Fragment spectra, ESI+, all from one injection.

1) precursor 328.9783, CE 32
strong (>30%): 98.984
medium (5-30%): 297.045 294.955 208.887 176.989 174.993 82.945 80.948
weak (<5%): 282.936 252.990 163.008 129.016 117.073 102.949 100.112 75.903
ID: Likely inorganic or metal-containing ion. Estimated probability 0.80. The spectrum may be mixed. tR 15.4 min.

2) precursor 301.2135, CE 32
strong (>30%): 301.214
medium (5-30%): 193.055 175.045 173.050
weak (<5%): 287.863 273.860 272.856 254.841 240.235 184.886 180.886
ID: Best ion formula, uncertain: C18H30NaO2+. This ion alone may not settle the call. The spectrum may be mixed. tR 15.4 min.

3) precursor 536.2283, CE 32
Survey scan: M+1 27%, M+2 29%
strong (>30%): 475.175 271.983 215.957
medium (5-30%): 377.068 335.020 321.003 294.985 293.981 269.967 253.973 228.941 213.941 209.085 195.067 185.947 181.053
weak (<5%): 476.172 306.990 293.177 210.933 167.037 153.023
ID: Candidate ion formulas, none certain: C25H39NNaO8S+ 0.15. tR 15.9 min.

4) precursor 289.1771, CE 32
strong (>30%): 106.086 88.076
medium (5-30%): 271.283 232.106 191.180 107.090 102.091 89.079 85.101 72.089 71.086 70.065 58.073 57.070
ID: Small ions: 106.086 C4H12NO2+, 88.076 C4H10NO+, 85.101 C6H13+, 71.086 C5H11+, 70.065 C4H8N+, 57.070 C4H9+. Commonly read as 70.065 (proline immonium), though other structures fit. The spectrum may be mixed. tR 15.9 min.

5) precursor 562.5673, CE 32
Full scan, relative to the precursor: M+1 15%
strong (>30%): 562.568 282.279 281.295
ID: Candidate ion formulas, none certain: C36H72N3O+ 0.37. tR 16.0 min.

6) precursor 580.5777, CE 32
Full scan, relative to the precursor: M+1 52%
strong (>30%): 580.578 [C36H74N3O2+ precursor] 282.279 [C18H36NO+]
weak (<5%): 563.545 313.993
ID: Best ion formula, uncertain: C36H74N3O2+. Likely class: Fatty Acyls. Estimated probability 0.80. tR 16.1 min.

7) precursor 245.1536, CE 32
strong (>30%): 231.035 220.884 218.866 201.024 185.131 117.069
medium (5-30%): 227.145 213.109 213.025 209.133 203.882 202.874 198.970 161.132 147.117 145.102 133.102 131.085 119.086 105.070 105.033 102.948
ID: Best ion formula, uncertain: C16H21O2+. The spectrum may be mixed. tR 16.3 min.

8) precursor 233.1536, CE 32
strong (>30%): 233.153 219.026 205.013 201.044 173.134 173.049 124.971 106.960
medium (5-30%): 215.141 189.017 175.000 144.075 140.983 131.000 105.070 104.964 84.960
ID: Best ion formula, uncertain: C15H21O2+. The call may need more than this one scan. The spectrum may be mixed. tR 16.3 min.

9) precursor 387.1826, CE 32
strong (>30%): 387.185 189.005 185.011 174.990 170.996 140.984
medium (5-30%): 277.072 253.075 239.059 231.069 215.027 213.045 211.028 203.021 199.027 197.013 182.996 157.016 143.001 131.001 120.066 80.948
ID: Likely metal adduct ion. Estimated probability 0.83. tR 16.5 min.

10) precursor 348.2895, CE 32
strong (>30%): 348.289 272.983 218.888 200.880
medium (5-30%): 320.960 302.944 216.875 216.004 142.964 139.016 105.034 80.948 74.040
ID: Best ion formula, uncertain: C22H38NO2+. Some main peaks are unassigned, so the spectrum may be mixed. The spectrum may be mixed. tR 16.5 min.

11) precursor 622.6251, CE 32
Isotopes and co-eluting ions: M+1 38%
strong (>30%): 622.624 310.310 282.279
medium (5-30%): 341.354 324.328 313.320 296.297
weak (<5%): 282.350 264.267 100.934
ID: Candidate ion formulas, none certain: C39H80N3O2+ 0.47. tR 16.5 min.

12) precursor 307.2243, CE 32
strong (>30%): 109.101 [C8H13+ loss of C9H19NaO3] 95.086 [C7H11+] 81.070 [C6H9+] 67.054 [C5H7+]
medium (5-30%): 223.168 [C14H23O2+ loss of C3H9NaO] 220.882 209.153 [C13H21O2+ loss of C4H11NaO] 187.149 [C14H19+ loss of C3H13NaO3] 173.133 165.163 [C12H21+ loss of C5H11NaO3] 151.148 [C11H19+ loss of C6H13NaO3] 149.133 [C11H17+ loss of C6H15NaO3] 145.101 [C11H13+ loss of C6H19NaO3] 137.133 [C10H17+ loss of C7H15NaO3] 135.117 [C10H15+ loss of C7H17NaO3] 123.117 [C9H15+ loss of C8H17NaO3] 121.101 [C9H13+ loss of C8H19NaO3] 107.086 [C8H11+] 97.102 [C7H13+] 93.070 [C7H9+] 83.085 [C6H11+] 69.070 [C5H9+]
ID: Best ion formula, uncertain: C17H32NaO3+. This ion alone may not settle the call. Estimated probability 0.85. The spectrum may be mixed. tR 16.5 min.

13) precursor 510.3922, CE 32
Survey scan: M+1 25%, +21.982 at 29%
strong (>30%): 104.107 [C5H14NO+]
medium (5-30%): 510.389 [C26H57NO6P+ precursor] 436.249 381.299 184.073 [C5H15NO4P+] 167.980 125.000 [C2H6O4P+] 124.938 86.097 [C5H12N+]
weak (<5%): 467.249 449.239 382.299 60.081 [C3H10N+]
ID: Ion C26H57NO6P+, likely [M+H]+ of C26H56NO6P; structure open. Estimated probability 0.93. tR 16.6 min.

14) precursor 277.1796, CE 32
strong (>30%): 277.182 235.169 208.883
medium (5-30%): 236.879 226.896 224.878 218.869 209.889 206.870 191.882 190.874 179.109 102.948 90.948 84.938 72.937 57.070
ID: Neutral losses: C2H2O to 235.169. Small ions: 57.070 C4H9+. The spectrum may be mixed. tR 16.7 min.

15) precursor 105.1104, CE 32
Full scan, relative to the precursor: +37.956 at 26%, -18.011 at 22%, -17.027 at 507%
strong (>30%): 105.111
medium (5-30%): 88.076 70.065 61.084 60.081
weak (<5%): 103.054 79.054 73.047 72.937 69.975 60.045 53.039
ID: Unassigned. tR 16.7 min.

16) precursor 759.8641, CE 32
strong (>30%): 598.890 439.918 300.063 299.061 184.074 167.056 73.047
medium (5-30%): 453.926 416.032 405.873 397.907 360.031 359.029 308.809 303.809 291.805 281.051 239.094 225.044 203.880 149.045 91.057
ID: Small ions: 167.056 C6H7N4O2+, 149.045 C5H9O5+. tR 16.7 min.

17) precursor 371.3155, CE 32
strong (>30%): 147.065 [C6H11O4+] 129.055 [C6H9O3+] 111.044 [C6H7O2+] 101.060 [C5H9O2+]
medium (5-30%): 322.951 312.295 310.932 304.941 220.883 218.869 202.874 143.070 [C7H11O3+] 71.086 [C5H11+] 57.070 [C4H9+ (*CCCC)]
weak (<5%): 328.945 292.926 285.015 241.181 83.049 [C5H7O+] 80.948 73.047 55.055 [C4H7+]
ID: [M+H]+ of C22H42O4, probably Di(2-ethylhexyl) adipate, CCCCC(CC)COC(=O)CCCCC(=O)OCC(CC)CCCC. Likely class: Fatty Acyls. Estimated probability 0.85. The spectrum may be mixed. tR 16.9 min.
Structure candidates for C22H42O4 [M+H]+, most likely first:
- Di(2-ethylhexyl) adipate, CCCCC(CC)COC(=O)CCCCC(=O)OCC(CC)CCCC: 0.85
- not listed: 0.15

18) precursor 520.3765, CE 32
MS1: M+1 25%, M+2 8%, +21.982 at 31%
strong (>30%): 520.375 [C27H55NO6P+ precursor] 366.375 [C24H48NO+ loss of C3H7O5P] 348.363 [C24H46N+ loss of C3H9O6P]
medium (5-30%): 502.359 446.332 264.268 [C18H34N+] 240.166 239.162 155.011 [C3H8O5P+] 84.080 [C5H10N+] 83.085 [C6H11+] 80.948 69.070 [C5H9+]
weak (<5%): 336.212 100.930 52.035
ID: Likely the lipid LPC O-19:2 (C27H54NO6P, [M+H]+). Estimated probability 0.78. tR 17.0 min.

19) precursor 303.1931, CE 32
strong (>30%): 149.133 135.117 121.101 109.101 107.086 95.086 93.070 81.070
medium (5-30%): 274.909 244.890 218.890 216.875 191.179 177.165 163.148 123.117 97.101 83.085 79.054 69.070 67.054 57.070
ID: Candidate ion formulas, none certain: C17H28NaO3+ 0.13. Small ions: 163.148 C12H19+, 149.133 C11H17+, 135.117 C10H15+, 123.117 C9H15+, 121.101 C9H13+, 109.101 C8H13+, 107.086 C8H11+, 97.101 C7H13+, 95.086 C7H11+, 93.070 C7H9+, 83.085 C6H11+, 81.070 C6H9+, 79.054 C6H7+, 69.070 C5H9+, 67.054 C5H7+, 57.070 C4H9+. The spectrum may be mixed. tR 17.1 min.

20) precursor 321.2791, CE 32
strong (>30%): 109.101 [C8H13+] 95.086 [C7H11+] 81.070 [C6H9+] 67.054 [C5H7+]
medium (5-30%): 306.940 303.306 289.255 271.243 [C20H31+ loss of CH6O2] 222.885 206.889 173.133 [C13H17+ loss of C8H20O2] 165.163 [C12H21+ loss of C9H16O2] 137.132 [C10H17+ loss of C11H20O2] 135.116 [C10H15+ loss of C11H22O2] 123.117 [C9H15+ loss of C12H22O2] 121.101 [C9H13+] 107.086 [C8H11+] 97.101 [C7H13+] 93.070 [C7H9+] 83.085 [C6H11+] 69.070 [C5H9+] 55.055 [C4H7+]
ID: Tentatively the lipid FA 20:2;O methyl ester (C21H38O3, [M+H-H2O]+). Estimated probability 0.83. The spectrum may be mixed. tR 17.1 min.

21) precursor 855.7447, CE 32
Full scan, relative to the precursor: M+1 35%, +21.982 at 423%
strong (>30%): 855.745 [C55H99O6+ precursor] 599.502 [C39H67O4+]
medium (5-30%): 577.530 573.484 543.478 [C36H63O3+] 313.274 [C19H37O3+] 261.224 135.118 [C10H15+] 123.117 [C9H15+] 121.101 [C9H13+] 109.102 [C8H13+] 97.102 [C7H13+] 95.086 [C7H11+] 85.101 [C6H13+] 83.085 [C6H11+] 81.070 [C6H9+] 71.086 [C5H11+] 69.070 [C5H9+] 67.054 [C5H7+]
weak (<5%): 551.513 119.086 [C9H11+] 93.070 [C7H9+]
ID: Ion C55H99O6+, likely [M+H]+ of C55H98O6; structure open. Estimated probability 0.75. tR 17.2 min.

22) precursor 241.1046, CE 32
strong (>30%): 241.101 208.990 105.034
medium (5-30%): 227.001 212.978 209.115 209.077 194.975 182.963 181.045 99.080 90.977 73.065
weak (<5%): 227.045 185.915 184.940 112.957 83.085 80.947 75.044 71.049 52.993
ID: Small ions: 99.080 C6H11O+, 73.065 C4H9O+. The spectrum may be mixed. tR 17.2 min.

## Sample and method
Species: Homo sapiens
Acquired on: Thermo Q Exactive HF-X Orbitrap
Sample metadata: birth outcome: Live birth; clinical group: normal semen quality; material: seminal plasma; seminal quality: NSQ; chromatography: Reversed phase; Acquity UPLC HSS T3 C18 (100 x 2.1mm, 1.8um)
Data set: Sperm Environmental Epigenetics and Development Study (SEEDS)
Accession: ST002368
